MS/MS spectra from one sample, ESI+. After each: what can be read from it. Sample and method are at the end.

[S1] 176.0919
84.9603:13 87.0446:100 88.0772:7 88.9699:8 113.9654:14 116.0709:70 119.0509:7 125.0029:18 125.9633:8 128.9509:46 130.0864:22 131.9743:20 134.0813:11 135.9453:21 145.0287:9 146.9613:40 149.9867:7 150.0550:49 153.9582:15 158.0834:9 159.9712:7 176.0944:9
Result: Likely formula C7H13NO4 ([M+H]+, ion C7H14NO4+). Much of the strong signal is not assigned to this ion. Elutes at 8.0 min.

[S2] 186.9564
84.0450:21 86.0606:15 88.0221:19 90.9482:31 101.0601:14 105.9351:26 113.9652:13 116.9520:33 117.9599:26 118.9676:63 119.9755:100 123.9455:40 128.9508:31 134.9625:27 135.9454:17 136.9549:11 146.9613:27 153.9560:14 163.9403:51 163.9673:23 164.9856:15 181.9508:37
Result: Reads as inorganic or metal-containing ion. Elutes at 8.0 min.

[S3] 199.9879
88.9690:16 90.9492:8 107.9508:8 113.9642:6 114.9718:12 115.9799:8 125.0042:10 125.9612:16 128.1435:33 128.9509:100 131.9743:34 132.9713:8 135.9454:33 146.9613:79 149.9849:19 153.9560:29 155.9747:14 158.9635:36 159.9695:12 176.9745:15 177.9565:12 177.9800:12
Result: Reads as inorganic or metal-containing ion. Elutes at 8.0 min.

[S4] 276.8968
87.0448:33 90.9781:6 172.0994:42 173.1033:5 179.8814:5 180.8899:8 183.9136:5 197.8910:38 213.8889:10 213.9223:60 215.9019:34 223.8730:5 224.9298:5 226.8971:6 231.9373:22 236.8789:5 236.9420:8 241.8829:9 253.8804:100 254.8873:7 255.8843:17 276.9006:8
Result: Reads as inorganic or metal-containing ion. Elutes at 8.1 min.

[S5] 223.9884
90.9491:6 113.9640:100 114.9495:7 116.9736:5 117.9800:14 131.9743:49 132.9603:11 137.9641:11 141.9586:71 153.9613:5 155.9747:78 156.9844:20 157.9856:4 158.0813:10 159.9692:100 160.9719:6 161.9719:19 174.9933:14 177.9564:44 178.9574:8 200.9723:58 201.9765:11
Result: Reads as inorganic or metal-containing ion. Elutes at 8.0 min.

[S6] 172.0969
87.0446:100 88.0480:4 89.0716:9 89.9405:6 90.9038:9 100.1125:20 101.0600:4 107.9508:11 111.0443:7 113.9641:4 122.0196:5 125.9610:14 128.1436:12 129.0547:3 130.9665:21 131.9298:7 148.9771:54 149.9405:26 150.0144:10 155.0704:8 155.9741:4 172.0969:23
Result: Likely formula C8H13NO3 ([M+H]+, ion C8H14NO3+). Much of the strong signal is not assigned to this ion. Elutes at 8.0 min.

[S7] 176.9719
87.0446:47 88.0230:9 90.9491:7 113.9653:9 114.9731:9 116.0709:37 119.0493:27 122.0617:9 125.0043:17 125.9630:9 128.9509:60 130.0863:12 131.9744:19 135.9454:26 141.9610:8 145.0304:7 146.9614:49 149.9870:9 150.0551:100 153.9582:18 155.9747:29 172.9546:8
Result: Precursor loses CH2O to 146.9614. Elutes at 8.0 min.

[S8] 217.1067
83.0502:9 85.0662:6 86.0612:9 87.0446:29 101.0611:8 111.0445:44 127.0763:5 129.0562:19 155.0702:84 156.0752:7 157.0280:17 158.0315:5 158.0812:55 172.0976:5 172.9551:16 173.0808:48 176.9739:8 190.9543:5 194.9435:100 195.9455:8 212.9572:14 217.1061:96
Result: Composition C10H17O5+; not identified further. This scan alone may not settle the call. Elutes at 8.1 min.

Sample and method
Sample origin: Zea mays
Mass spectrometer: Q-Exactive
Study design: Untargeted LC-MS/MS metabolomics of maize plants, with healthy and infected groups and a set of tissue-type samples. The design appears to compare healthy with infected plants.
Health: infected
Method: Q-Exactive LC-MS/MS
Data set: 3D-Maize I
Accession: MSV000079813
